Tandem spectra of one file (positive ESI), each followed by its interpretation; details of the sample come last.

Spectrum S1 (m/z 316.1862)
86.096  100 "C5H12N+" / 70.065  32 "C4H8N+" / 199.181  28 "C11H23N2O+" / 72.081  23 "C4H10N+" / 173.129  21 "C8H17N2O2+" / 143.118  21 "C7H15N2O+" / 147.113  19 "C6H15N2O2+" / 116.071  19 "C5H10NO2+" / 84.081  17 "C5H10N+" / 130.086  15 "C6H12NO2+" / 129.103  14 "C6H13N2O+" / 216.126  12 "C13H16N2O+•" / 201.124  12 "C9H17N2O3+" / 227.175  9 "C12H23N2O2+ loss of C2H3NO3" / 157.097  8 "C7H13N2O2+" / 159.079  8 / 229.158  7 / 187.074  7 "C12H11O2+"
Annotation: [M+H]+ of C14H25N3O5; a weak lead is Ser-Leu-Pro, CC(C)CC(NC(=O)C(N)CO)C(=O)N1CCCC1C(=O)O or something close to it. Class: Carboxylic acids and derivatives. Retention time: 92 s.
Structure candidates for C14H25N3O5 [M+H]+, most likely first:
Ser-Ile-Pro, CCC(C)C(NC(=O)C(N)CO)C(=O)N1CCCC1C(=O)O: 0.17
Ser-Leu-Pro, CC(C)CC(NC(=O)C(N)CO)C(=O)N1CCCC1C(=O)O: 0.05
Ile-Ser-Pro, CCC(C)C(N)C(=O)NC(CO)C(=O)N1CCCC1C(=O)O: 0.05
not listed: 0.73

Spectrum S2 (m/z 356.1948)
110.071  100 "C5H8N3+" / 70.065  64 "C4H8N+" / 86.097  44 "C5H12N+" / 223.156  30 / 251.150  29 "C12H19N4O2+" / 116.071  27 "C5H10NO2+" / 72.081  21 "C4H10N+" / 132.102  17 "C6H14NO2+" / 356.192  15 "C15H26N5O5+ precursor" / 175.087  13 "C10H11N2O+" / 229.155  12 "C11H21N2O3+" / 84.081  12 "C5H10N+" / 178.134  11 "C10H16N3+" / 156.077  11 "C6H10N3O2+" / 187.108  9 "C8H15N2O3+" / 181.100  9 / 84.045  9 "C4H6NO+" / 297.149  7
Annotation: [M+H]+ of C15H25N5O5; a weak lead is CCC(C)C(NC(=O)C(N)Cc1cnc[nH]1)C(=O)NC(CO)C(=O)O or something close to it. Class: Polypeptides. Retention time: 92 s.

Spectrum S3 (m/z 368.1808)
223.108  100 "C11H15N2O3+" / 136.076  56 "C8H10NO+" / 157.078  36 / 110.071  31 "C5H8N3+" / 156.077  29 "C6H10N3O2+" / 72.081  24 "C4H10N+" / 86.097  19 "C5H12N+" / 70.065  15 "C4H8N+" / 122.071  14 "C6H8N3+" / 87.055  14 "C3H7N2O+" / 224.111  14 / 178.087  14 "C10H12NO2+" / 251.103  14 "C12H15N2O4+" / 84.081  13 "C5H10N+" / 120.081  12 "C8H10N+" / 60.045  10 "C2H6NO+" / 130.087  10 "C6H12NO2+" / 113.071  10 "C5H9N2O+"
Annotation: [M+H]+ of C17H25N3O6; a weak lead is Ser-Tyr-Val, CC(C)C(NC(=O)C(Cc1ccc(O)cc1)NC(=O)C(N)CO)C(=O)O or something close to it. Retention time: 92 s.
Structure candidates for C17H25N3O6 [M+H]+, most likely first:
Ser-Tyr-Val, CC(C)C(NC(=O)C(Cc1ccc(O)cc1)NC(=O)C(N)CO)C(=O)O: 0.66
Tyr-Ser-Val, CC(C)C(NC(=O)C(CO)NC(=O)C(N)Cc1ccc(O)cc1)C(=O)O: 0.05
not listed: 0.29

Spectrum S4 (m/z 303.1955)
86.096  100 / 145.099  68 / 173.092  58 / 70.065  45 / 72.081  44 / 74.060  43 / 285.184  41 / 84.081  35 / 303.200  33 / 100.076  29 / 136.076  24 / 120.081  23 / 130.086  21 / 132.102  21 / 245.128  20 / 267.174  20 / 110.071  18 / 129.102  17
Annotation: Mass differences fit H2O to 285.184, 2 H2O to 267.174. By mass alone: 86.096 C5H12N+, 84.081 C5H10N+, 74.060 C3H8NO+, 72.081 C4H10N+, 70.065 C4H8N+. Possible markers: 86.096 (leucine or isoleucine immonium), 84.081 (lysine or pipecolate immonium), 70.065 (proline immonium). No formula scored well. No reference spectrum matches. Retention time: 96 s.

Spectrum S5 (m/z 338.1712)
120.081  100 "C8H10N+" / 72.081  94 "C4H10N+" / 145.099  73 / 86.096  73 "C5H12N+" / 136.076  65 "C8H10NO+" / 173.095  65 / 129.103  63 "C6H13N2O+" / 74.060  62 "C3H8NO+" / 166.086  58 "C9H12NO2+" / 70.065  55 "C4H8N+" / 182.082  41 "C9H12NO3+" / 100.076  38 "C5H10NO+" / 84.044  33 "C4H6NO+" / 110.071  30 "C5H8N3+" / 84.081  29 "C5H10N+" / 175.120  23 / 245.096  22 / 56.050  18 "C3H6N+"
Annotation: [M+H]+ of C16H23N3O5; a weak lead is Ala-Thr-Phe, CC(N)C(=O)NC(C(=O)NC(Cc1ccccc1)C(=O)O)C(C)O or something close to it. Retention time: 97 s.
Structure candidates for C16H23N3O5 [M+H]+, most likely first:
Ala-Thr-Phe, CC(N)C(=O)NC(C(=O)NC(Cc1ccccc1)C(=O)O)C(C)O: 0.11
Thr-Ala-Phe, CC(NC(=O)C(N)C(C)O)C(=O)NC(Cc1ccccc1)C(=O)O: 0.04
not listed: 0.85

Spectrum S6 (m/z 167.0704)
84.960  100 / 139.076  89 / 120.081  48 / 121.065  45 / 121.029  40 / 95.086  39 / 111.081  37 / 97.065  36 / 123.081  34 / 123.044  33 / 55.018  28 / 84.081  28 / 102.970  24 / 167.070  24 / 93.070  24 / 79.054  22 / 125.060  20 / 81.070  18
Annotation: Mass differences fit CO to 139.076, CO2 to 123.081, CH2O2 to 121.065, C2H6O to 121.029. By mass alone: 95.086 C7H11+, 93.070 C7H9+, 81.070 C6H9+, 79.054 C6H7+, 55.018 C3H3O+. No formula scored well. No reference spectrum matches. Retention time: 98 s.

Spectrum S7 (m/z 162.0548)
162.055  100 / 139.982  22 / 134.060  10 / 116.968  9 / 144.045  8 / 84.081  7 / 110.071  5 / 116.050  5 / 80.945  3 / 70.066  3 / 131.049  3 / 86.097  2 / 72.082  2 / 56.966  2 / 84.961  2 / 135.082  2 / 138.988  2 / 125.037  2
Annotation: Composition C9H8NO2+; not identified further. This scan alone may not settle the call. Retention time: 98 s.

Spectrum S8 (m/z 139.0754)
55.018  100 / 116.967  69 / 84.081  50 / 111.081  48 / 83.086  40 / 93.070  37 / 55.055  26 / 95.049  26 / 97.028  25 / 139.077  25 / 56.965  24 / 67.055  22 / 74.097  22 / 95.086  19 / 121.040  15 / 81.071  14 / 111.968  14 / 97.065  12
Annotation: Mass differences fit CO to 111.081, C3H6 to 97.028, CO2 to 95.086, CH2O2 to 93.070. By mass alone: 95.086 C7H11+, 93.070 C7H9+, 83.086 C6H11+, 81.071 C6H9+, 74.097 C4H12N+, 67.055 C5H7+, 55.055 C4H7+, 55.018 C3H3O+. No formula scored well. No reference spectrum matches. Retention time: 99 s.

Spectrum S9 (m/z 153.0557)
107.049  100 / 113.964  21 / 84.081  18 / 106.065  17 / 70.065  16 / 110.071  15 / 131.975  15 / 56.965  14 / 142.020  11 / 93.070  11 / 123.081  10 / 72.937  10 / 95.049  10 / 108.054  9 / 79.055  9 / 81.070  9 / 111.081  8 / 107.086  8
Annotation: By mass alone: 93.070 C7H9+, 81.070 C6H9+, 79.055 C6H7+. No formula scored well. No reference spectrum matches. Retention time: 99 s.

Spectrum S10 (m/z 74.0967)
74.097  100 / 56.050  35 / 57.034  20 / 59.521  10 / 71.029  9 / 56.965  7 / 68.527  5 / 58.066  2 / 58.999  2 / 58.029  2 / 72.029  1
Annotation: Tentative composition C4H12N+. Retention time: 100 s.

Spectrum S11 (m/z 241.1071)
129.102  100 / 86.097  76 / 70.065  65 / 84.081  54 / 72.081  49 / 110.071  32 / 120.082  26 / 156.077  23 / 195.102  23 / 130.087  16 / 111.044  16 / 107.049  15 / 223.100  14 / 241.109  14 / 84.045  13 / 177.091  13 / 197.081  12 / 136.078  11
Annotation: Mass differences fit CH2O2 to 195.102, CH2O2 + H2O to 177.091. By mass alone: 86.097 C5H12N+, 84.081 C5H10N+, 84.045 C4H6NO+, 72.081 C4H10N+, 70.065 C4H8N+. Possible markers: 86.097 (leucine or isoleucine immonium), 84.081 (lysine or pipecolate immonium), 70.065 (proline immonium). Tentative formulas, best first: C13H13N4O+ (64% of fragment height). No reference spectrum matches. Retention time: 100 s.

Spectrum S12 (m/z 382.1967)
123.044  100 "C7H7O2+" / 149.060  98 "C9H9O2+" / 173.129  87 "C8H17N2O2+" / 110.071  77 "C5H8N3+" / 70.065  62 "C4H8N+" / 72.081  58 "C4H10N+" / 121.065  53 "C8H9O+" / 74.060  42 "C3H8NO+" / 86.096  41 "C5H12N+" / 120.081  38 "C8H10N+" / 136.076  38 "C8H10NO+" / 201.124  33 "C9H17N2O3+" / 84.081  32 "C5H10N+" / 189.087  28 "C7H13N2O4+" / 126.024  27 / 217.082  24 "C8H13N2O5+" / 84.044  22 "C4H6NO+" / 171.079  21
Annotation: Likely formula C18H27N3O6 ([M+H]+, ion C18H28N3O6+). This scan alone may not settle the call. Retention time: 101 s.
Structure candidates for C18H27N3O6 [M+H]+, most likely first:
Tyr-Thr-Val, CC(C)C(NC(=O)C(NC(=O)C(N)Cc1ccc(O)cc1)C(C)O)C(=O)O: 0.30
not listed: 0.70

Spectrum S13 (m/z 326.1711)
280.165  100 "C14H22N3O3+ loss of CH2O2" / 326.171  86 "C15H24N3O5+ precursor" / 261.007  42 / 116.071  35 "C5H10NO2+" / 233.012  32 / 86.096  30 "C5H12N+" / 309.008  25 / 70.065  23 "C4H8N+" / 110.071  20 "C5H8N3+" / 185.165  20 "C10H21N2O+" / 308.026  20 / 281.170  18 / 233.036  15 / 72.081  13 "C4H10N+" / 261.031  12 / 213.160  9 "C11H21N2O2+" / 120.081  8 "C8H10N+" / 246.044  7
Annotation: Likely formula C15H23N3O5 ([M+H]+, ion C15H24N3O5+). This scan alone may not settle the call. Retention time: 102 s.

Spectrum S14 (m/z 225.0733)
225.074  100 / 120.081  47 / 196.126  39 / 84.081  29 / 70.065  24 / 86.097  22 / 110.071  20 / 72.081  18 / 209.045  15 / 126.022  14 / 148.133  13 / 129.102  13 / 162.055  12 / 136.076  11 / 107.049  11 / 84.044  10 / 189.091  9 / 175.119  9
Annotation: By mass alone: 120.081 C8H10N+, 84.044 C4H6NO+, 72.081 C4H10N+, 70.065 C4H8N+. Possible markers: 120.081 (phenylalanine immonium), 84.044 (glutamate or glutamine fragment), 70.065 (proline immonium). No formula scored well. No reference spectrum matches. Retention time: 103 s.

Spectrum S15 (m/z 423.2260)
86.097  100 "C5H12N+" / 120.081  90 "C8H10N+" / 233.165  69 "C14H21N2O+" / 261.160  16 "C15H21N2O2+" / 163.071  16 "C5H11N2O4+" / 136.076  15 "C8H10NO+" / 234.168  14 / 70.065  10 "C4H8N+" / 121.084  9 / 60.045  7 "C2H6NO+" / 249.159  6 "C14H21N2O2+" / 72.081  6 "C4H10N+" / 84.081  6 "C5H10N+" / 166.086  5 "C9H12NO2+" / 87.100  5 / 84.044  5 "C4H6NO+"
Annotation: Tentative composition C20H31N4O6+. This scan alone may not settle the call. Retention time: 103 s.
Structure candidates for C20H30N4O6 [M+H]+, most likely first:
Ile-Gln-Tyr, CCC(C)C(N)C(=O)NC(CCC(N)=O)C(=O)NC(Cc1ccc(O)cc1)C(=O)O: 0.14
not listed: 0.86

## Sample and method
Source: Mus musculus
Instrument: Q-Exactive
Preparation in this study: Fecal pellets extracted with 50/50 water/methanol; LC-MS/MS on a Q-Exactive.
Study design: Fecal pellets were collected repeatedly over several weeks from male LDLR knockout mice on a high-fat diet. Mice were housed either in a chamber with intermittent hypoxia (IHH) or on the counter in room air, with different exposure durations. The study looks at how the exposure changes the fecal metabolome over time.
Time: collection 5
Medium: high-fat diet
Dose: 4 weeks
Cage: 9
Material: feces
Setting: In chamber
Treatment: intermittent hypoxia (IHH)
Latitude and longitude as deposited: 32.84 N, 117.26 W
Genotype: LDLR knockout
Extract: 50/50 water/methanol
Project: Mouse Fecal Metabolites
